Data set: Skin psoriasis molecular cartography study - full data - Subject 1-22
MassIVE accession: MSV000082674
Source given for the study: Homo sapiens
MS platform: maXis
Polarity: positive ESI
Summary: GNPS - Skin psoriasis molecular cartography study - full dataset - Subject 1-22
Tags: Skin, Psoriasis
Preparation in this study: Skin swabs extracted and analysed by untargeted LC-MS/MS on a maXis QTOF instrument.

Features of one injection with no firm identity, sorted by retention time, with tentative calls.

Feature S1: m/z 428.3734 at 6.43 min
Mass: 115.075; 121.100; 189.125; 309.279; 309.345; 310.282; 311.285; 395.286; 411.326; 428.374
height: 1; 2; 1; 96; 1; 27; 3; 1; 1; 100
ion: -; -; -; C20H37O2+; -; -; -; -; -; C25H50NO4+ precursor
ID: [M]+ of C25H50NO4; a weak lead is CCCCCCCCC=CCCCCCCCC(=O)OCC[N+](C)(CCO)CCO or something close to it. Confidence 0.59.
Structure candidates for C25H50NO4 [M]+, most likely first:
CCCCCCCCC=CCCCCCCCC(=O)OCC[N+](C)(CCO)CCO (0.59)
other (0.41)

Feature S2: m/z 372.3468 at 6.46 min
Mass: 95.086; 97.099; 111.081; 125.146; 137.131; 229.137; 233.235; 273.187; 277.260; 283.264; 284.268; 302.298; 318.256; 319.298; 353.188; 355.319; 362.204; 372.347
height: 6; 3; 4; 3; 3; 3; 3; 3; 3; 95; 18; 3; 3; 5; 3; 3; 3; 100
ion: C7H11+; -; C7H11O+; -; -; -; -; -; -; C18H35O2+ (loss of C4H11NO); -; -; -; C22H39O+ (loss of 2 H2O + NH3); -; -; -; C22H46NO3+ precursor
ID: [M]+ of C22H46NO3; probably 2-hexadecanoyloxyethyl-(2-hydroxyethyl)-dimethylazanium, CCCCCCCCCCCCCCCC(=O)OCC[N+](C)(C)CCO or a near isomer. Confidence 0.76.
Structure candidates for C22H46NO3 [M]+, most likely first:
2-hexadecanoyloxyethyl-(2-hydroxyethyl)-dimethylazanium, CCCCCCCCCCCCCCCC(=O)OCC[N+](C)(C)CCO (0.76)
other (0.24)

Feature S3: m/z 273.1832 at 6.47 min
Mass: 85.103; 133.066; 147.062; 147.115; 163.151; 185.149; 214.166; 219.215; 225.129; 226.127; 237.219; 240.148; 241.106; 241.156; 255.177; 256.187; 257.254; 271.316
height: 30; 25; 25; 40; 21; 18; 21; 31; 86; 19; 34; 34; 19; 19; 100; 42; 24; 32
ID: Neutral losses: CH4O to 241.156.

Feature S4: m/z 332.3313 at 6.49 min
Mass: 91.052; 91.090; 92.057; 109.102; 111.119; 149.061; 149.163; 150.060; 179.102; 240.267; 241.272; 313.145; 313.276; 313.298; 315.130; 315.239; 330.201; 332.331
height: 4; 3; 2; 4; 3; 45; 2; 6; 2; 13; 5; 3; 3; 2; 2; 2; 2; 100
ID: Ion formula probably C23H42N+.

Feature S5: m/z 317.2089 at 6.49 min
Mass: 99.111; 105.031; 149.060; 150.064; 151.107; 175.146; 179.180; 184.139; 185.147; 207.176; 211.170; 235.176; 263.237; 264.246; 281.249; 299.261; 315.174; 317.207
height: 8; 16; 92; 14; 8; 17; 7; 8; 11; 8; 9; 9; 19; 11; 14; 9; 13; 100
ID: Low-mass fragments fit 151.107 C5H15N2O3+.

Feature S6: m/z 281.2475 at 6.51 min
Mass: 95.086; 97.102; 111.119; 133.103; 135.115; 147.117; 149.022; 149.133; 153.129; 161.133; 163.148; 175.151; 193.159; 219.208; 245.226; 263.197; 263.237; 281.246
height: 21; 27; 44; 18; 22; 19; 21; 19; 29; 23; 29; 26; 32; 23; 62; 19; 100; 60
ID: Ion formula C18H33O2+; adduct and structure open.

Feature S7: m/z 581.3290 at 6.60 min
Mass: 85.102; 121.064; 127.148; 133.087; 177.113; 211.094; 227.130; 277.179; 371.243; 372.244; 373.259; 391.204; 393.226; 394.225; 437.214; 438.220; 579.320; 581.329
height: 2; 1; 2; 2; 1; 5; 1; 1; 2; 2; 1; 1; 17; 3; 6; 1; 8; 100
ion: C6H13+; C8H9O+; C9H19+; C6H13O3+; C8H17O4+; C9H16NaO4+; -; -; -; -; C20H37O6+; -; -; -; C21H34NaO8+; -; -; C29H50NaO10+ precursor
ID: Ion formula probably C29H50NaO10+.

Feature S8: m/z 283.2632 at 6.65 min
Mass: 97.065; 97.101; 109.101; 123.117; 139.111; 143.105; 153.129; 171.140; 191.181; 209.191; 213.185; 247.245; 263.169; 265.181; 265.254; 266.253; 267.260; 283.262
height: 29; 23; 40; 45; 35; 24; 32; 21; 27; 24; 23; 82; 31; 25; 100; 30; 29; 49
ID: Ion formula C18H35O2+; adduct and structure open. May be an in-source fragment.

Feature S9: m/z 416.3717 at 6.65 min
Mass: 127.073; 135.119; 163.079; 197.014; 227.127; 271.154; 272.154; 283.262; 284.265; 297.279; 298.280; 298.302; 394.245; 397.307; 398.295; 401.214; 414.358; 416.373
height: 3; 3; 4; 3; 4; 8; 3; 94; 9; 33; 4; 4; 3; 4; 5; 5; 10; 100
ion: -; -; -; -; -; -; -; C18H35O2+; -; C19H37O2+; -; -; -; -; -; -; -; C24H50NO4+ precursor
ID: Ion formula probably C24H50NO4+. A better scan would help confirm this. Confidence 0.82.

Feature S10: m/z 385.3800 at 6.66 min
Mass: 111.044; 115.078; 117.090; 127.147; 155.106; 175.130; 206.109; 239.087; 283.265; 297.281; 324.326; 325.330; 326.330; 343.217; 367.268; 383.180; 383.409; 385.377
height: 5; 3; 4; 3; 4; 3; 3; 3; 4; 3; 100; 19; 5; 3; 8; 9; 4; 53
ion: C6H7O2+; -; C6H13O2+; -; C9H15O2+; -; -; -; -; -; C21H42NO+ (loss of C2H7NO); -; -; -; -; -; -; C23H49N2O2+ precursor
ID: Ion formula probably C23H49N2O2+. Confidence 0.72.
Structure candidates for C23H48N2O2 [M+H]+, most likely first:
N,N-dimethyl-3-(octadecanoylamino)propan-1-amine oxide, CCCCCCCCCCCCCCCCCC(=O)NCCC[N+](C)(C)[O-] (0.49)
other (0.51)

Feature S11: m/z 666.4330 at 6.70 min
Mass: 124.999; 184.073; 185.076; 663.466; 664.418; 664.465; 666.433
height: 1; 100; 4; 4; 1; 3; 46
ion: -; C5H15NO4P+; -; -; -; -; C33H65NO10P+ precursor
ID: Likely the lipid PC 25:1;O2 (C33H64NO10P, [M+H]+). Confidence 0.83.

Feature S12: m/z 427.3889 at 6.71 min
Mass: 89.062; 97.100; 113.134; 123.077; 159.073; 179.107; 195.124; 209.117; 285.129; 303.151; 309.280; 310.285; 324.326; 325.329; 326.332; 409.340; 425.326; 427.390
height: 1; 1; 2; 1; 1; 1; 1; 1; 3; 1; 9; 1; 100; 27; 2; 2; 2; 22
ion: -; -; -; -; -; -; -; -; -; -; C20H37O2+; -; C21H42NO+; -; -; -; -; C25H51N2O3+ precursor
ID: [M+H]+ of C25H50N2O3; a weak lead is carboxymethyl-dimethyl-[3-(octadecanoylamino)propyl]azanium, CCCCCCCCCCCCCCCCCC(=O)NCCC[N+](C)(C)CC(=O)[O-] or something close to it. Confidence 0.51.
Structure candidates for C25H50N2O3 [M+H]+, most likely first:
carboxymethyl-dimethyl-[3-(octadecanoylamino)propyl]azanium, CCCCCCCCCCCCCCCCCC(=O)NCCC[N+](C)(C)CC(=O)[O-] (0.48)
CC(C)CCCCCCCCCCCCCCC(=O)NCCC[N+](C)(C)CC(=O)[O-] (0.06)
other (0.46)

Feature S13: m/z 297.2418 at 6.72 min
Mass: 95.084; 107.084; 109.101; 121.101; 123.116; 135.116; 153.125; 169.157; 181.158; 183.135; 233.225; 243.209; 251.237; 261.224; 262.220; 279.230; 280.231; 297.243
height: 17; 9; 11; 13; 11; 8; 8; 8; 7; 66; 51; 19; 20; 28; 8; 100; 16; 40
ion: -; -; C8H13+; C9H13+; C9H15+; C10H15+; -; -; C12H21O+; -; C17H29+ (loss of CH2O2 + H2O); C18H27+ (loss of 3 H2O); C17H31O+ (loss of CH2O2); -; -; C18H31O2+ (loss of H2O); -; C18H33O3+ precursor
ID: C18H33O3+; most likely C18H32O3 as [M+H]+. No structure assigned. Confidence 0.82.

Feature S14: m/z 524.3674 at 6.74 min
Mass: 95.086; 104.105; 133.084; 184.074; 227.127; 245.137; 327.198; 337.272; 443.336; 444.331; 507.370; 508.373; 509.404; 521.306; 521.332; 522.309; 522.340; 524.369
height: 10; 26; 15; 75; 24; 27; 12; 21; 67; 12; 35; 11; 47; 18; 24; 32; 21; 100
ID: Low-mass fragments fit 95.086 C7H11+.

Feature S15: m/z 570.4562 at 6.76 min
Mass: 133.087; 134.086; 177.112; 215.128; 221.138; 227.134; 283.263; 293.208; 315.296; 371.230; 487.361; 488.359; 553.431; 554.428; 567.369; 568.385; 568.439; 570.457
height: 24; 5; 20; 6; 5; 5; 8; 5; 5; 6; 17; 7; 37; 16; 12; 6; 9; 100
ion: C6H13O3+; -; C8H17O4+; C11H19O4+; C10H21O5+; -; C18H35O2+; -; -; -; -; -; C29H61O9+ (loss of NH3); C28H60NO9+ (loss of CH4); -; -; -; C29H64NO9+ precursor
ID: Ion formula probably C29H64NO9+. Confidence 0.58.
Structure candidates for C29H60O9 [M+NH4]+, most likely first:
CCCCCCCCCCCCCOCCOCCOCCOCCOCCOCCOCCOCCO (0.09)
CC(C)CCCCCCCCCCOCCOCCOCCOCCOCCOCCOCCOCCO (0.05)
other (0.86)

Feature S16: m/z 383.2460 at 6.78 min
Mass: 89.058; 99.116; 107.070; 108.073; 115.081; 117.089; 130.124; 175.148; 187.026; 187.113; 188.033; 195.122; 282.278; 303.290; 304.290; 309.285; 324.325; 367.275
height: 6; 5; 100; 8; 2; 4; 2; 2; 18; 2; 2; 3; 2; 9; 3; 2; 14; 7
ion: -; C7H15+; C4H11O3+; -; -; -; -; -; C4H11O6S+; -; -; -; -; C18H39O3+ (loss of SO3); -; -; -; -
ID: [M+H]+ of C18H38O6S; a weak lead is 2-(2-tetradecoxyethoxy)ethyl hydrogen sulfate, CCCCCCCCCCCCCCOCCOCCOS(=O)(=O)O or something close to it. Likely class: Organic sulfuric acids and derivatives. A better scan would help confirm this. Confidence 0.58.
Structure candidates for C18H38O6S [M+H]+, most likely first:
2-(2-tetradecoxyethoxy)ethyl hydrogen sulfate, CCCCCCCCCCCCCCOCCOCCOS(=O)(=O)O (0.58)
other (0.42)

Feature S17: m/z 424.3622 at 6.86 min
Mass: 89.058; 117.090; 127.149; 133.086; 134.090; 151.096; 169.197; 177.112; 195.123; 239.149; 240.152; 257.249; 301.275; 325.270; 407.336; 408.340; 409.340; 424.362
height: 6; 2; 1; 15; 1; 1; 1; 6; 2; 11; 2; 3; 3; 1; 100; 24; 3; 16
ion: -; -; -; -; -; -; -; -; -; C10H23O6+; -; -; -; -; C22H47O6+ (loss of NH3); -; -; C22H50NO6+ precursor
ID: [M+NH4]+ of C22H46O6; probably Laureth-5, CCCCCCCCCCCCOCCOCCOCCOCCOCCO or a near isomer. Confidence 0.81.
Structure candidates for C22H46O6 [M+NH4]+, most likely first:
Laureth-5, CCCCCCCCCCCCOCCOCCOCCOCCOCCO (0.81)
CCCCCCCCC(C)CCOCCOCCOCCOCCOCCO (0.03)
other (0.16)

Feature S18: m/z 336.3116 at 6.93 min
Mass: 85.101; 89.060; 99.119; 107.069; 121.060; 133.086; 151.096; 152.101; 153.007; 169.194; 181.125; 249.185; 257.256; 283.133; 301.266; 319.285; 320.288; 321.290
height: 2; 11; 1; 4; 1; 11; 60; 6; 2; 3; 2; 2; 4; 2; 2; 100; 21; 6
ion: -; -; -; -; -; -; C6H15O4+; -; -; -; -; -; -; -; -; C18H39O4+ (loss of NH3); -; -
ID: [M+NH4]+ of C18H38O4; probably Triethylene Glycol Monododecyl Ether, CCCCCCCCCCCCOCCOCCOCCO or a near isomer. Confidence 0.80.
Structure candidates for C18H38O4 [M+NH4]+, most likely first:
Triethylene Glycol Monododecyl Ether, CCCCCCCCCCCCOCCOCCOCCO (0.80)
other (0.20)

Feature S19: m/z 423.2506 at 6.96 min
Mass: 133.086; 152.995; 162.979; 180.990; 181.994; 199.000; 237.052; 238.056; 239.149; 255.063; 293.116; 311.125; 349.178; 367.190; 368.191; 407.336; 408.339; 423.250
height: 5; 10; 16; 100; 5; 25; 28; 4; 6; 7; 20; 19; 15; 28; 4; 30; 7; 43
ion: C6H13O3+; C3H6O5P+; C4H4O5P+; C4H6O6P+; -; C4H8O7P+; C8H14O6P+; -; -; C8H16O7P+; C12H22O6P+; C12H24O7P+; C16H30O6P+ (loss of C4H10O); C16H32O7P+ (loss of C4H8); -; -; -; C20H40O7P+ precursor
ID: Likely dibutyl 2-dibutoxyphosphorylbutanedioate, CCCCOC(=O)CC(C(=O)OCCCC)P(=O)(OCCCC)OCCCC (C20H39O7P, [M+H]+). Confidence 0.75.
Structure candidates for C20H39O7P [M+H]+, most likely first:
dibutyl 2-dibutoxyphosphorylbutanedioate, CCCCOC(=O)CC(C(=O)OCCCC)P(=O)(OCCCC)OCCCC (0.75)
other (0.25)

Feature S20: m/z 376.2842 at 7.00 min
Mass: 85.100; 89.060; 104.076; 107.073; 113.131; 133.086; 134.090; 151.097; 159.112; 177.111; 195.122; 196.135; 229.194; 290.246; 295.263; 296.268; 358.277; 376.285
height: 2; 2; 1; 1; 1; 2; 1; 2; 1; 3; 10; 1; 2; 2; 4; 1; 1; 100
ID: Ion formula probably C23H38NO3+.

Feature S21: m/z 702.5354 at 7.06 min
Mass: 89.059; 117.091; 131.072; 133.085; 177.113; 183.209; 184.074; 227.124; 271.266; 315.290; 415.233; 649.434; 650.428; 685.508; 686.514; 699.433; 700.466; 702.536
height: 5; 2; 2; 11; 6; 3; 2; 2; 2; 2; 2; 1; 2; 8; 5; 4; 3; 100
ion: C4H9O2+; C6H13O2+; -; C6H13O3+; C8H17O4+; C13H27+; C12H10NO+; -; -; C19H39O3+; -; -; -; C35H73O12+ (loss of NH3); -; -; -; C35H76NO12+ precursor
ID: Ion formula probably C35H76NO12+. Confidence 0.75.

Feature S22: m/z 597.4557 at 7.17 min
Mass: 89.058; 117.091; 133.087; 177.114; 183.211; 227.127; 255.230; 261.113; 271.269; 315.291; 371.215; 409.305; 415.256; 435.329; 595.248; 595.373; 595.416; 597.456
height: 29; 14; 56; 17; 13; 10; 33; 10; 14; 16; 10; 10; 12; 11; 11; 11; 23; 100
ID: Ion formula probably C31H65O10+.

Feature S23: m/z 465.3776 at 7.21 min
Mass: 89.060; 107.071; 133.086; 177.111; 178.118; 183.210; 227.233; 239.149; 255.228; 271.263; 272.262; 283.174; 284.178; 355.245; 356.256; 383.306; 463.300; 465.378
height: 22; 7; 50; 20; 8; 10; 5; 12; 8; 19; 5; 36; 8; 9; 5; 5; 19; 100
ion: -; C4H11O3+; -; -; -; C13H27+; -; C10H23O6+; -; C17H35O2+; -; C12H27O7+; -; -; -; -; -; C25H53O7+ precursor
ID: C25H53O7+; most likely C25H52O7 as [M+H]+. No structure assigned. Confidence 0.80.
Structure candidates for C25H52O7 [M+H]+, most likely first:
CCCCCCCCCCCCCOCCOCCOCCOCCOCCOCCO (0.37)
CCCCCCCCC(CCCC)OCCOCCOCCOCCOCCOCCO (0.08)
CCCCCCCC(CCCCC)OCCOCCOCCOCCOCCOCCO (0.06)
CC(C)CCCCCCCCCCOCCOCCOCCOCCOCCOCCO (0.05)
CCCCCCC(CCCCC)COCCOCCOCCOCCOCCOCCO (0.05)
other (0.39)

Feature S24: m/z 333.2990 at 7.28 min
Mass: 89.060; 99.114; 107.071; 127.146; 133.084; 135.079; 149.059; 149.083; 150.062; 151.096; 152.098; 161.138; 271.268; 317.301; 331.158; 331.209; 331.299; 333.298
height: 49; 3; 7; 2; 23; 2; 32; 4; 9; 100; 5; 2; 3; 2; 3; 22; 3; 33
ion: -; -; C4H11O3+; -; -; -; -; -; -; C6H15O4+; -; -; -; -; -; -; -; C19H41O4+ precursor
ID: C19H41O4+; most likely C19H40O4 as [M+H]+. No structure assigned. A better scan would help confirm this. Confidence 0.78.
Structure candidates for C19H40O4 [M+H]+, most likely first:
2-[2-(2-tridecoxyethoxy)ethoxy]ethanol, CCCCCCCCCCCCCOCCOCCOCCO (0.31)
other (0.69)

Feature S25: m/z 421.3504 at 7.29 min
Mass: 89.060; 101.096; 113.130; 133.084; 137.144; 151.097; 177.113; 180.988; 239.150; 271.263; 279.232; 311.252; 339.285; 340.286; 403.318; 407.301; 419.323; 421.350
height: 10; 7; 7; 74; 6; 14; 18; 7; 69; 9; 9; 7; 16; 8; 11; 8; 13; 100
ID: C23H49O6+; most likely C23H48O6 as [M+H]+. No structure assigned.
